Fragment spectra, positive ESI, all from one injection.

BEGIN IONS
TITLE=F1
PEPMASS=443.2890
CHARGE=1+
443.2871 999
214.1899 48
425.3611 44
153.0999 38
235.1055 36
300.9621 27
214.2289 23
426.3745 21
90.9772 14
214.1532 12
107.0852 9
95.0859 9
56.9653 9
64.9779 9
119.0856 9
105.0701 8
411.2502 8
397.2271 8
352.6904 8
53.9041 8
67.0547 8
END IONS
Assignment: Small ions: 119.0856 C9H11+, 107.0852 C8H11+, 105.0701 C8H9+, 95.0859 C7H11+, 67.0547 C5H7+. Formula: undetermined. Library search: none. Retention time: 7.1 min. CE 40.

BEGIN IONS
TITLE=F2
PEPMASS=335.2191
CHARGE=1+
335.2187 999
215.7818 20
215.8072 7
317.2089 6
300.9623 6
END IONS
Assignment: Tentative composition C18H32NaO4+. A better scan would help confirm this. Retention time: 7.1 min. CE 40.

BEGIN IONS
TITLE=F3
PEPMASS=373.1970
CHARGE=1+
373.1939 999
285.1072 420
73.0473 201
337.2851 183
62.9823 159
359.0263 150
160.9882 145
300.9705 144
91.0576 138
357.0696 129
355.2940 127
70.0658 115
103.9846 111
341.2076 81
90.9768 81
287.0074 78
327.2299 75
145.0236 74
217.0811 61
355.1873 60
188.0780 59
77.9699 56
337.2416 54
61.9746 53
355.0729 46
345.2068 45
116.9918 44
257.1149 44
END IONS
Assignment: Mass differences fit H2O to 355.1873. Small ions: 70.0658 C4H8N+. Possible markers: 70.0658 (proline immonium). Formula: undetermined. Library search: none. Retention time: 7.1 min. CE 40.

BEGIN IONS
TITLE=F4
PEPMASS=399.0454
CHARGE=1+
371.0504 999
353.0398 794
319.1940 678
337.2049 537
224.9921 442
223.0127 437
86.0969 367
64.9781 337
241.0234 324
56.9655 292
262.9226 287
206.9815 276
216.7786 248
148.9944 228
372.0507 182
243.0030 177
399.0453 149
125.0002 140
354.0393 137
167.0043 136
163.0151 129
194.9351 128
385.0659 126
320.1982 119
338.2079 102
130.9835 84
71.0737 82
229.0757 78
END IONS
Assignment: Mass differences fit CH2O2 to 353.0398. Small ions: 86.0969 C5H12N+. Formula: undetermined. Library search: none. The spectrum may be mixed. Retention time: 7.1 min. CE 40.

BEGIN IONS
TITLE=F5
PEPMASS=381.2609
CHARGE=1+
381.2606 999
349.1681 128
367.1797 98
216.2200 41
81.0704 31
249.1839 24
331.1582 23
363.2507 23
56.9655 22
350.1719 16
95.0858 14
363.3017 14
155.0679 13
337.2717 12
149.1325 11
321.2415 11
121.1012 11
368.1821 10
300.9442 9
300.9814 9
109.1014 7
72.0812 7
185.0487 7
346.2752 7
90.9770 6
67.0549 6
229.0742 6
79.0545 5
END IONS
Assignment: The ion is C20H38NaO5+. A better scan would help confirm this. Retention time: 7.1 min. CE 40.

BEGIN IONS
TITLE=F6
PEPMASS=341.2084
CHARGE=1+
341.2086 999 C20H30NaO3+ precursor
90.9771 72
80.9481 51
109.0647 34 C7H9O+
57.0705 34 C4H9+
81.0702 28 C6H9+
69.0704 26 C5H9+
84.9600 24
71.0861 24 C5H11+
95.0856 24 C7H11+
300.9692 22
67.0547 21 C5H7+
83.0860 21 C6H11+
204.9583 20
109.1012 18 C8H13+
56.9653 18
107.0858 17 C8H11+
119.0860 17 C9H11+
173.1329 16 C13H17+ loss of C7H13NaO3
93.0705 16 C7H9+
55.0548 16 C4H7+
111.0809 14 C7H11O+
63.9259 12
END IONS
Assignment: Tentative composition C20H30NaO3+. (p = 0.65). Retention time: 7.1 min. CE 40.

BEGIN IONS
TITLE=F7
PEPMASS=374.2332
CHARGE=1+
374.2337 999 C17H37NNaO4S+ precursor
160.9878 150 C3H6NaO4S+
300.9681 13
90.9771 10
338.2853 10
70.0657 9 C4H8N+
84.0814 9 C5H10N+
356.2986 8
358.3103 7
62.9825 6
73.0474 6
256.2638 6 C16H34NO+ loss of CH3NaO3S
328.2322 5
214.2525 5
57.0707 5
END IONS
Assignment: Likely dodecyl-(2-hydroxy-3-sulfopropyl)-dimethylazanium, CCCCCCCCCCCC[N+](C)(C)CC(O)CS(=O)(=O)[O-] or a close isomer (C17H37NO4S, [M+Na]+). (p = 0.74). Retention time: 7.1 min. CE 40.
Chance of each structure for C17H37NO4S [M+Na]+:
  74% dodecyl-(2-hydroxy-3-sulfopropyl)-dimethylazanium, CCCCCCCCCCCC[N+](C)(C)CC(O)CS(=O)(=O)[O-]
  26% none of these

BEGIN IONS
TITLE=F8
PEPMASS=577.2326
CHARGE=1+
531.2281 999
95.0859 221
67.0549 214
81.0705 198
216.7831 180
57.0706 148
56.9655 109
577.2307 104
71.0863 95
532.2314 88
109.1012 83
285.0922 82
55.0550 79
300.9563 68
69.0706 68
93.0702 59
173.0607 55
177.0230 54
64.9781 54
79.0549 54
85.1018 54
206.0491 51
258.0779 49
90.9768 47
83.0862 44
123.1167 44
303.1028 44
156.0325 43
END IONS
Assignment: Mass differences fit CH2O2 to 531.2281. Small ions: 109.1012 C8H13+, 95.0859 C7H11+, 93.0702 C7H9+, 85.1018 C6H13+, 81.0705 C6H9+, 79.0549 C6H7+, 71.0863 C5H11+, 69.0706 C5H9+, 67.0549 C5H7+, 57.0706 C4H9+, 55.0550 C4H7+. Tentative formulas, best first: C35H33N2O6+ (score 0.46, explains 74%). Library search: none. The spectrum may be mixed. Retention time: 7.1 min. CE 40.

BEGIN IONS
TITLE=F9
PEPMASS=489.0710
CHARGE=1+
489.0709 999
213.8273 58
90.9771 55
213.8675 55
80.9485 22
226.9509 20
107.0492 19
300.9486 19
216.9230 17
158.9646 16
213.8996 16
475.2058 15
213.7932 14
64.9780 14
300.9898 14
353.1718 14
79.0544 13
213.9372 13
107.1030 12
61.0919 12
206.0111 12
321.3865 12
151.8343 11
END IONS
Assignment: Reads as inorganic or metal-containing ion. (p = 0.65). Retention time: 7.1 min. CE 40.

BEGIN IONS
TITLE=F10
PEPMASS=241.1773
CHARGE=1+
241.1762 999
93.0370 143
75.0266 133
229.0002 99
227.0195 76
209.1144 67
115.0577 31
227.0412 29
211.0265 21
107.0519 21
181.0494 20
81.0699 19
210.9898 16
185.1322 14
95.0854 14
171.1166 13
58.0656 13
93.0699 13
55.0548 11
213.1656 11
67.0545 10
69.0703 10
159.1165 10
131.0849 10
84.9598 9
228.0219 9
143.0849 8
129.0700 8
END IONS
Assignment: Formula: undetermined. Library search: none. The spectrum may be mixed. Retention time: 7.1 min. CE 40.

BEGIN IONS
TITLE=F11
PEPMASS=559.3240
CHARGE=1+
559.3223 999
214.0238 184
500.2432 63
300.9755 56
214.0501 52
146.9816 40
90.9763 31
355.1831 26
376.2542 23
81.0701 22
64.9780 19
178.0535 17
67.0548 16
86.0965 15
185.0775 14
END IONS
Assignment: Small ions: 86.0965 C5H12N+, 81.0701 C6H9+, 67.0548 C5H7+. Formula: undetermined. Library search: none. Retention time: 7.1 min. CE 40.

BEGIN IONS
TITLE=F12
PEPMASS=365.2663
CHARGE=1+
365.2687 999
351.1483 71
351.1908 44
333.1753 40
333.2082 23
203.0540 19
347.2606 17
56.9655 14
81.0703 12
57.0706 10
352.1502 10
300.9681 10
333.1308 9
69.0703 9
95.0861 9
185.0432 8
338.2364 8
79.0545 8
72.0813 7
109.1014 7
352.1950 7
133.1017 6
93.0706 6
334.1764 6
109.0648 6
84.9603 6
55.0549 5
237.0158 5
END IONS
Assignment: Small ions: 133.1017 C10H13+, 109.1014 C8H13+, 109.0648 C7H9O+, 95.0861 C7H11+, 93.0706 C7H9+, 81.0703 C6H9+, 79.0545 C6H7+, 72.0813 C4H10N+, 69.0703 C5H9+, 57.0706 C4H9+, 55.0549 C4H7+. Formula: undetermined. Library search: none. Retention time: 7.1 min. CE 40.

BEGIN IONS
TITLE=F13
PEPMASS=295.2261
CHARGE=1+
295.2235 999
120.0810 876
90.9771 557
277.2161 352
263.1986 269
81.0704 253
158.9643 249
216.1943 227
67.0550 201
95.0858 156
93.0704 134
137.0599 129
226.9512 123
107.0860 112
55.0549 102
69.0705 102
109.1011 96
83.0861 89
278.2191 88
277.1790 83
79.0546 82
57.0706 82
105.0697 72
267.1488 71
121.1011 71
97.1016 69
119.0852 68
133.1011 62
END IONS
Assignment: Mass differences fit H2O to 277.2161. Small ions: 133.1011 C10H13+, 121.1011 C9H13+, 119.0852 C9H11+, 109.1011 C8H13+, 107.0860 C8H11+, 105.0697 C8H9+, 97.1016 C7H13+, 95.0858 C7H11+, 93.0704 C7H9+, 83.0861 C6H11+, 81.0704 C6H9+, 79.0546 C6H7+, 69.0705 C5H9+, 67.0550 C5H7+, 57.0706 C4H9+, 55.0549 C4H7+. Formula: undetermined. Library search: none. The spectrum may be mixed. Retention time: 7.1 min. CE 40.

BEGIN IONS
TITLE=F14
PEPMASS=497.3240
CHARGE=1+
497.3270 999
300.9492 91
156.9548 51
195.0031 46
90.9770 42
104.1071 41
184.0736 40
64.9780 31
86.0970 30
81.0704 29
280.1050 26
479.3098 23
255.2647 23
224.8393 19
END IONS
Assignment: Small ions: 104.1071 C5H14NO+, 86.0970 C5H12N+, 81.0704 C6H9+. Possible markers: 104.1071 (choline). Formula: undetermined. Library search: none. Retention time: 7.1 min. CE 40.

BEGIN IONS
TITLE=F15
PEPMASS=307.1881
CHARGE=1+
307.1874 999 C16H28NaO4+ precursor
214.9380 170
206.1154 141
55.0549 107 C4H7+
81.0702 106 C6H9+
67.0550 104 C5H7+
90.9770 97
69.0707 94 C5H9+
98.0603 90
214.9645 89
95.0861 84 C7H11+
70.0406 81
300.9581 64
111.0804 63 C7H11O+ loss of C9H17NaO3
123.1168 42 C9H15+ loss of C7H13NaO4
93.0702 40 C7H9+
107.0859 37 C8H11+
99.0634 36
84.9600 34
83.0858 32 C6H11+
109.1014 31 C8H13+ loss of C8H15NaO4
57.0704 30 C4H9+
121.1012 29 C9H13+ loss of C7H15NaO4
79.0546 28 C6H7+
83.0496 27 C5H7O+
95.0493 27 C6H7O+
119.0855 26 C9H11+ loss of C7H17NaO4
275.1634 26 C15H24NaO3+ loss of CH4O
END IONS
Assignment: Tentative composition C16H28NaO4+. (p = 0.77) The spectrum may be mixed. Retention time: 7.1 min. CE 40.

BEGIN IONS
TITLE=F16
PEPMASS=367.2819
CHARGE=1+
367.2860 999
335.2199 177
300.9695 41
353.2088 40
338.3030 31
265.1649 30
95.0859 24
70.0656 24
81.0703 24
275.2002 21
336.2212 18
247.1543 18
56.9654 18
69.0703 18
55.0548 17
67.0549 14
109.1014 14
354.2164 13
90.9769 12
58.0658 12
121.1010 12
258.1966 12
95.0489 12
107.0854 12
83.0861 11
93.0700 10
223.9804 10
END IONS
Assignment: Small ions: 121.1010 C9H13+, 109.1014 C8H13+, 107.0854 C8H11+, 95.0859 C7H11+, 93.0700 C7H9+, 83.0861 C6H11+, 81.0703 C6H9+, 70.0656 C4H8N+, 69.0703 C5H9+, 67.0549 C5H7+, 58.0658 C3H8N+, 55.0548 C4H7+. Formula: undetermined. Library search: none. The spectrum may be mixed. Retention time: 7.1 min. CE 40.

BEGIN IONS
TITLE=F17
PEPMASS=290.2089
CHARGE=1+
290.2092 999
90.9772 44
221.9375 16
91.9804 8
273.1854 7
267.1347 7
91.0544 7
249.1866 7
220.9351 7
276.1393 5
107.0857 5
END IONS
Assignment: Small ions: 107.0857 C8H11+. Formula: undetermined. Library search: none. Retention time: 7.1 min. CE 40.

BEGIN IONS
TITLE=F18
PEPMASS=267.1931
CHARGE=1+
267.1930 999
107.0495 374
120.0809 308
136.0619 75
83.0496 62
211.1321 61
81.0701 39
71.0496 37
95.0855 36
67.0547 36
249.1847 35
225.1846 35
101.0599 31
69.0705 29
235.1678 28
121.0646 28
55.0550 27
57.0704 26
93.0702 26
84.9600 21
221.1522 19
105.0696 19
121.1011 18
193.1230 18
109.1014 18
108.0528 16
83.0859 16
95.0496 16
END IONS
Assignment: Mass differences fit C4H8 to 211.1321. Small ions: 136.0619 C5H6N5+, 101.0599 C5H9O2+, 71.0496 C4H7O+, 69.0705 C5H9+, 67.0547 C5H7+, 57.0704 C4H9+, 55.0550 C4H7+. Possible markers: 136.0619 (protonated adenine). Tentative formulas, best first: C12H23N6O+ (score 0.11, explains 83%). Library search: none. Retention time: 7.1 min. CE 40.

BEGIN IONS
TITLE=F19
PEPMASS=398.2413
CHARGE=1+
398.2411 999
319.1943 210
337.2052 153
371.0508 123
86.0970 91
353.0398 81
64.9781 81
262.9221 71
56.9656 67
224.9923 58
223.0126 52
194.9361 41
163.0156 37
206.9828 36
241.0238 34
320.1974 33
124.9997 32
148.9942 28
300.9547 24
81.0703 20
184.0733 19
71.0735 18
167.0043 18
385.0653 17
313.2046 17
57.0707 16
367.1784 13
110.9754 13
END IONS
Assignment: Small ions: 86.0970 C5H12N+, 81.0703 C6H9+, 57.0707 C4H9+. Formula: undetermined. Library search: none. The spectrum may be mixed. Retention time: 7.1 min. CE 40.

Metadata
Organism: Triticum aestivum
Mass spectrometer: Thermo Q Exactive HF-X Orbitrap
Sample metadata: extract: 80% methanol; strain: Zhoumai 22; method: positive polarity, C18; material: grain; sample source: wheat grains; chromatography: Reversed phase; Thermo Hypersil GOLD C18 (100 x 2.1mm, 1.9um)
Study: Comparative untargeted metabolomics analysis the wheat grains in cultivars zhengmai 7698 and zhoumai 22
